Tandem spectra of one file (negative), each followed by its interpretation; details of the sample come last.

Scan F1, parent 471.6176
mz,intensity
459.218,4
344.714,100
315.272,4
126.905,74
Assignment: Likely inorganic or metal-containing ion. Eluted at 2936 s. Collision energy 37.

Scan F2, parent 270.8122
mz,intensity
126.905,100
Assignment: Likely inorganic or metal-containing ion. Eluted at 2940 s. Collision energy 37.

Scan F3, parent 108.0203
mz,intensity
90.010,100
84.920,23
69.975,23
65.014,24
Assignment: C4H2N3O-; most likely C4H3N3O as [M-H]-. No structure assigned. Eluted at 2960 s. Collision energy 37.
Fragment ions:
- m/z 90.010 C4N3- loss of H2O
- m/z 65.014 C3HN2- loss of HNCO

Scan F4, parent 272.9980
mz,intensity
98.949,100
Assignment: Likely inorganic or metal-containing ion. Eluted at 2963 s. Collision energy 37.

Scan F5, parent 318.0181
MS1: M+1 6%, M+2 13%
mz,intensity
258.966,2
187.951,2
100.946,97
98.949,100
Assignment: Likely inorganic or metal-containing ion. Eluted at 2975 s. Collision energy 37.

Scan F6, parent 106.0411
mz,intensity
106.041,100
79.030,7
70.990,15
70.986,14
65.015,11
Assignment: The ion is C5H4N3-. Eluted at 2984 s. Collision energy 37.

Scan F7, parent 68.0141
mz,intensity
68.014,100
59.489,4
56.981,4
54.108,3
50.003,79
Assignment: C3H2NO-; most likely C3H3NO as [M-H]-. No structure assigned. Eluted at 2990 s. Collision energy 37.
Fragment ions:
- m/z 68.014 C3H2NO- precursor
- m/z 50.003 C3N- loss of H2O

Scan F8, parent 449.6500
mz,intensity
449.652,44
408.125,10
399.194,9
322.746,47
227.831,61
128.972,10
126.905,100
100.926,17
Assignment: Likely inorganic or metal-containing ion. Eluted at 2996 s. Collision energy 37.

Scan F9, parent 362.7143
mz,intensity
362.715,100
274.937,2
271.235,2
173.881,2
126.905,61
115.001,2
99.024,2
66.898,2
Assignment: Likely inorganic or metal-containing ion. Eluted at 3000 s. Collision energy 37.

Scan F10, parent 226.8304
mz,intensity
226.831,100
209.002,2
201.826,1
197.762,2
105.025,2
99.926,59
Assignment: Likely inorganic or metal-containing ion. Eluted at 3030 s. Collision energy 37.

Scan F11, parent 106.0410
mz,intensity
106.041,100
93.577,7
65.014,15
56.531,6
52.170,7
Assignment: Best ion formula, uncertain: C5H4N3-. Possibly formed in the source. Eluted at 3040 s. Collision energy 37.

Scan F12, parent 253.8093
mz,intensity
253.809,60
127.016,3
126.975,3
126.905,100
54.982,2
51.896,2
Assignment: Likely inorganic or metal-containing ion. Eluted at 3042 s. Collision energy 37.

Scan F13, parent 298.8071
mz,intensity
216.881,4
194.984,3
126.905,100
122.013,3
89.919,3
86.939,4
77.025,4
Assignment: Likely inorganic or metal-containing ion. Eluted at 3042 s. Collision energy 37.

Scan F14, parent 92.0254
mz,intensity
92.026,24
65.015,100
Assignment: Best ion formula, uncertain: C4H2N3-. Possibly formed in the source. Eluted at 3043 s. Collision energy 37.
Fragment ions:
- m/z 92.026 C4H2N3- precursor
- m/z 65.015 C3HN2- loss of HCN

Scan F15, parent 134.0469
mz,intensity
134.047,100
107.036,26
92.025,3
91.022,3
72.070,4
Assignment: [M-H]- of C5H5N5, probably Adenine, Nc1nc[nH]c2ncnc1-2. Eluted at 3046 s. Collision energy 37.
Ranked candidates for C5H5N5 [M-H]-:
- Adenine, Nc1nc[nH]c2ncnc1-2, p=0.72
- 1H-Pyrazolo[3,4-d]pyrimidin-4-amine, Nc1ncnc2[nH]ncc12, p=0.04
- something else, p=0.24
Fragment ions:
- m/z 134.047 C5H4N5- precursor
- m/z 107.036 C4H3N4- loss of HCN
- m/z 92.025 C4H2N3- loss of CH2N2

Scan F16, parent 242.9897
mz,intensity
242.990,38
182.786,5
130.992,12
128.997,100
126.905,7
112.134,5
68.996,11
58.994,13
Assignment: Best ion formula, uncertain: C5H2F7O3-. Much of the strong signal is not assigned to this ion. Eluted at 3059 s. Collision energy 37.

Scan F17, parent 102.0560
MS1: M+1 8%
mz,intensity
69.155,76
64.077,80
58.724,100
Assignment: The ion is C4H8NO2-. A better scan would help confirm this. Much of the strong signal is not assigned to this ion. Eluted at 3059 s. Collision energy 37.

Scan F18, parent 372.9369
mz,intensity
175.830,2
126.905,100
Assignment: Likely inorganic or metal-containing ion. Eluted at 3062 s. Collision energy 37.

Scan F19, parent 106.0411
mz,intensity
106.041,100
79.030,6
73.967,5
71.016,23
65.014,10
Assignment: The ion is C5H4N3-. Eluted at 3065 s. Collision energy 37.

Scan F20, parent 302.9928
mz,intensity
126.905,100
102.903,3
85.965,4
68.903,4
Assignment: Likely inorganic or metal-containing ion. Eluted at 3078 s. Collision energy 37.

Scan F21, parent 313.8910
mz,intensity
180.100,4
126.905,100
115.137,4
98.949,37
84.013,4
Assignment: Likely inorganic or metal-containing ion. The spectrum may be mixed. Eluted at 3081 s. Collision energy 37.

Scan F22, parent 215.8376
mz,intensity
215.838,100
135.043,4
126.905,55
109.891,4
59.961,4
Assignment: Likely inorganic or metal-containing ion. Eluted at 3084 s. Collision energy 37.

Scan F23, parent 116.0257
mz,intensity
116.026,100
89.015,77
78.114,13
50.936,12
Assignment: C6H2N3-; most likely C6H3N3 as [M-H]-. No structure assigned. The spectrum may be mixed. Eluted at 3102 s. Collision energy 37.

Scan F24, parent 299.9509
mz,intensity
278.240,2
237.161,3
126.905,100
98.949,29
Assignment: Likely inorganic or metal-containing ion. The spectrum may be mixed. Eluted at 3109 s. Collision energy 37.

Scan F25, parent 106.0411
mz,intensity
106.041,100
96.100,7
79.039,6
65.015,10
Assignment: The ion is C5H4N3-. Eluted at 3115 s. Collision energy 37.

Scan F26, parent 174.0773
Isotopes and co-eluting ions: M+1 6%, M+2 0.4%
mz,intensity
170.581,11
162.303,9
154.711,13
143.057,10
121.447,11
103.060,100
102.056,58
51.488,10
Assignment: C7H12NO4-; most likely C7H13NO4 as [M-H]-. No structure assigned. Much of the strong signal is not assigned to this ion. Eluted at 3127 s. Collision energy 37.

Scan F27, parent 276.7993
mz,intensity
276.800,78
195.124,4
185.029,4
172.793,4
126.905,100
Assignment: Likely inorganic or metal-containing ion. Eluted at 3128 s. Collision energy 37.

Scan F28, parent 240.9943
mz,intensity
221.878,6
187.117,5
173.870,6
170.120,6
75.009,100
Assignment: Tentative formulas, best first: C6H10O6PS- 0.39. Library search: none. Eluted at 3139 s. Collision energy 37.

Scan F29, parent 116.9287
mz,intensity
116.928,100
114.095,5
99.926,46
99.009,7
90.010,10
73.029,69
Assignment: Formula: undetermined. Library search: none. The spectrum may be mixed. Eluted at 3156 s. Collision energy 37.

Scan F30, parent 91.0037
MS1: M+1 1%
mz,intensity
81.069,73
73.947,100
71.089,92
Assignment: Best ion formula, uncertain: C2H3O4-. Eluted at 3161 s. Collision energy 37.

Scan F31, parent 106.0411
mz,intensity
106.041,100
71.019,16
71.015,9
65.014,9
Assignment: Best ion formula, uncertain: C5H4N3-. Eluted at 3166 s. Collision energy 37.

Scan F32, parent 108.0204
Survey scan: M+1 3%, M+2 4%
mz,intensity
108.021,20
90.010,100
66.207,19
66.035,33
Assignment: C4H2N3O-; most likely C4H3N3O as [M-H]-. No structure assigned. Eluted at 3171 s. Collision energy 37.
Ranked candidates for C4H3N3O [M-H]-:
- 2-[amino(hydroxy)methylidene]propanedinitrile, N#CC(C#N)=C(N)O, p=0.20
- N#CCC(C#N)=NO (in silico), p=0.11
- 2-[(hydroxyamino)methylidene]propanedinitrile, N#CC(C#N)=CNO, p=0.07
- something else, p=0.62
Fragment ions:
- m/z 108.021 C4H2N3O- precursor
- m/z 90.010 C4N3- loss of H2O

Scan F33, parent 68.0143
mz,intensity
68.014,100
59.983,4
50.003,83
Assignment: C3H2NO-; most likely C3H3NO as [M-H]-. No structure assigned. Eluted at 3171 s. Collision energy 37.
Fragment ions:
- m/z 68.014 C3H2NO- precursor
- m/z 50.003 C3N- loss of H2O

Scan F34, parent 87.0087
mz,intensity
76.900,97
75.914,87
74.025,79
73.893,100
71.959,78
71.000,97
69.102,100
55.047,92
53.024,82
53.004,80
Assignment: Best ion formula, uncertain: C3H3O3-. Much of the strong signal is not assigned to this ion. Eluted at 3182 s. Collision energy 37.

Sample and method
Species: Mus musculus
Mass spectrometer: Thermo Q Exactive Plus Orbitrap
Preparation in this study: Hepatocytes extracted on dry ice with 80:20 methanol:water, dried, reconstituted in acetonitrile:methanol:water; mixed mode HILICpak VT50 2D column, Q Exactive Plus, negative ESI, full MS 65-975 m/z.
Genotype: GLS2 knockout
Treatment: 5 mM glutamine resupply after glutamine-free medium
Time: 60 min after glutamine
Material: primary hepatocytes
Sample: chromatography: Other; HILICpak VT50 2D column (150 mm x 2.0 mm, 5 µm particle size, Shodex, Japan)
Title: GLS2KO vs WT mouse hepatocytes
